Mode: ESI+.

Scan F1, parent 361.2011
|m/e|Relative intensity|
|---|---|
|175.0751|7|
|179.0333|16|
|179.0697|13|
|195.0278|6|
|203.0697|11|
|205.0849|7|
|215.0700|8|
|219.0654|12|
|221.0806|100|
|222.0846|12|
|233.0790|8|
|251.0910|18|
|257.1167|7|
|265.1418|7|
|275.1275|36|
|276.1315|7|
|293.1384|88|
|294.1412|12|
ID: Ion formula probably C21H29O5+. Elutes at 467 s.
Peaks: 175.0751 C11H11O2+ | 179.0333 C9H7O4+ | 179.0697 C10H11O3+ | 195.0278 C9H7O5+ | 203.0697 C12H11O3+ | 205.0849 C12H13O3+ | 215.0700 C13H11O3+ | 219.0654 C12H11O4+ | 221.0806 C12H13O4+ | 233.0790 C13H13O4+ | 251.0910 C13H15O5+ | 257.1167 C16H17O3+ | 265.1418 C15H21O4+ (C6H8O lost) | 275.1275 C16H19O4+ (C5H10O lost) | 293.1384 C16H21O5+ (C5H8 lost)

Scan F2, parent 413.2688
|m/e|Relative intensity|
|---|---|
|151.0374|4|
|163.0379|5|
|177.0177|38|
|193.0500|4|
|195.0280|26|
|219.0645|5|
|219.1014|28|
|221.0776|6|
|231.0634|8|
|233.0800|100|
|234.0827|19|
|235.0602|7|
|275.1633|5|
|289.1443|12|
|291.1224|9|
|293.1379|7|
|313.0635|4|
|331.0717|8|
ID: Ion formula probably C26H37O4+. Elutes at 472 s.
Candidates for C26H36O4 [M+H]+, with the chance of each: CC(C)=CCC1=C2OC(C)(C)C=CC2(CC=C(C)C)C(=O)C(C(=O)CC(C)C)=C1O: 14% | CCC(C)C(=O)C1=C(O)C(CC=C(C)C)=C2OC(C)(C)C=CC2(CC=C(C)C)C1=O (in silico): 4% | something else: 82%
Peaks: 151.0374 C8H7O3+ | 163.0379 C9H7O3+ | 177.0177 C9H5O4+ | 193.0500 C10H9O4+ | 219.0645 C12H11O4+ | 219.1014 C13H15O3+ | 231.0634 C13H11O4+ | 233.0800 C13H13O4+ | 275.1633 C17H23O3+ | 289.1443 C17H21O4+

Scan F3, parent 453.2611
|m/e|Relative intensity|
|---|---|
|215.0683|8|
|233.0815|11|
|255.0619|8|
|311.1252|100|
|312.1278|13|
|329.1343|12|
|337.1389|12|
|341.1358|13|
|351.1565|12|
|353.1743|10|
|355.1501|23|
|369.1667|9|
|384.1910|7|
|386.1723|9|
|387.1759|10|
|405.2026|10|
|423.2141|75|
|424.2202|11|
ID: Ion C26H38NaO5+, likely [M+Na]+ of C26H38O5; structure open. This ion alone may not settle the call. Elutes at 473 s.
Peaks: 233.0815 C13H13O4+ | 255.0619 C13H12NaO4+ | 311.1252 C17H20NaO4+ | 337.1389 C19H22NaO4+ | 341.1358 C18H22NaO5+ | 351.1565 C20H24NaO4+ | 355.1501 C19H24NaO5+ (C7H14 lost) | 369.1667 C20H26NaO5+ (C6H12 lost) | 423.2141 C24H32NaO5+ (C2H6 lost)

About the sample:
Source given for the study: food metagenome
Mass spectrometer: maXis
Extract: ethanol-water (19:1)
Food category: food_source_plant
Method: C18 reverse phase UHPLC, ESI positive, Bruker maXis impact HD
Setting: solid material, frozen
Material: Grain_mixtures_zoo_foods_other_plant
Data set: GFOP - Food - Beverage - Data set 1
Keywords: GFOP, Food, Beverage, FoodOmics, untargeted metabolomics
